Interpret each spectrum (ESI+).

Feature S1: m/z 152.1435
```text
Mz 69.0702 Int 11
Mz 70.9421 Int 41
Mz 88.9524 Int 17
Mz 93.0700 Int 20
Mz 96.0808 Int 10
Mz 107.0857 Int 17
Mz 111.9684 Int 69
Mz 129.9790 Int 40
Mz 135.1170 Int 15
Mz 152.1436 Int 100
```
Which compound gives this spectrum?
Ion formula C10H18N+; adduct and structure open. Eluted at 212 s.

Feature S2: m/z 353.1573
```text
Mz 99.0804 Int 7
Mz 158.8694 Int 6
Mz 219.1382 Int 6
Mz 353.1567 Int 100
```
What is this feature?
Ion formula probably C16H26NaO7+. Another ion of the same compound would help confirm this. Eluted at 256 s.

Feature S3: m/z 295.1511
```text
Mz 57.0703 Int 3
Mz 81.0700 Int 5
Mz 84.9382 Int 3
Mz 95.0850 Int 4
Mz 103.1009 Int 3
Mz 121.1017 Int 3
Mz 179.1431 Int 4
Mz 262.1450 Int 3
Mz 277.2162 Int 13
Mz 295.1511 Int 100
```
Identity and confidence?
Small ions: 121.1017 C9H13+, 95.0850 C7H11+, 81.0700 C6H9+, 57.0703 C4H9+. Eluted at 308 s.

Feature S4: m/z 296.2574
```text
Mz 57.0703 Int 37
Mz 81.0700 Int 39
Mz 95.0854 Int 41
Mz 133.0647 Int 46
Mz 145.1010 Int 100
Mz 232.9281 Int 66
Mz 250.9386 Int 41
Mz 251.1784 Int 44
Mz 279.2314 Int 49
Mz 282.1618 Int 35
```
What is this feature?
Ion formula probably C18H34NO2+. Eluted at 316 s.

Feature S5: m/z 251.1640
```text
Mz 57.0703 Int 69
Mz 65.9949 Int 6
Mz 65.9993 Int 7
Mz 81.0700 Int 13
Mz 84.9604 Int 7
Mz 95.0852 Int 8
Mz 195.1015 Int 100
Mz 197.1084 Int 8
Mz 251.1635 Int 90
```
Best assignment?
Tentatively 3,5-Di-Tert-Butyl-4-Hydroxybenzoic Acid, CC(C)(C)c1cc(C(=O)O)cc(C(C)(C)C)c1O (C15H22O3, [M+H]+). Class: Benzene and substituted derivatives. Eluted at 339 s.
Possible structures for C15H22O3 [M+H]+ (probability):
  3,5-Di-Tert-Butyl-4-Hydroxybenzoic Acid, CC(C)(C)c1cc(C(=O)O)cc(C(C)(C)C)c1O: 69%
  not listed: 31%

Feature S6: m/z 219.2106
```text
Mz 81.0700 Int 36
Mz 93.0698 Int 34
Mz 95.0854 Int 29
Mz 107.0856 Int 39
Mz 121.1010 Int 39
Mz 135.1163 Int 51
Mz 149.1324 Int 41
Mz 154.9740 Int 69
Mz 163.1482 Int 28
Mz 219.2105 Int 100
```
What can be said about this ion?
Ion formula C16H27+; adduct and structure open. Eluted at 364 s.

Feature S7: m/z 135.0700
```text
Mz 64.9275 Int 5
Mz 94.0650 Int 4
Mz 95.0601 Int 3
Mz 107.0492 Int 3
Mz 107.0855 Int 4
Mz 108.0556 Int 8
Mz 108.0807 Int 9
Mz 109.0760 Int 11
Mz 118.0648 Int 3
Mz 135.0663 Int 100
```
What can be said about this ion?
No confident match or formula. Eluted at 707 s.

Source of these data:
Species: Rattus norvegicus
Acquired on: Q Exactive
Preparation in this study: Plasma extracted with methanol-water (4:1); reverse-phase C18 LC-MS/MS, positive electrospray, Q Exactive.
Latitude and longitude as deposited: 40.10 N, 102.50 W
Method: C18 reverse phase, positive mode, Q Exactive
Strain: Sprague-Dawley
Treatment: prebiotic diet
Extract: methanol-water (4:1)
Material: blood plasma
Time: day 60
Light cycle: circadian disruption
Title: ONR Primary - Rat - plasma
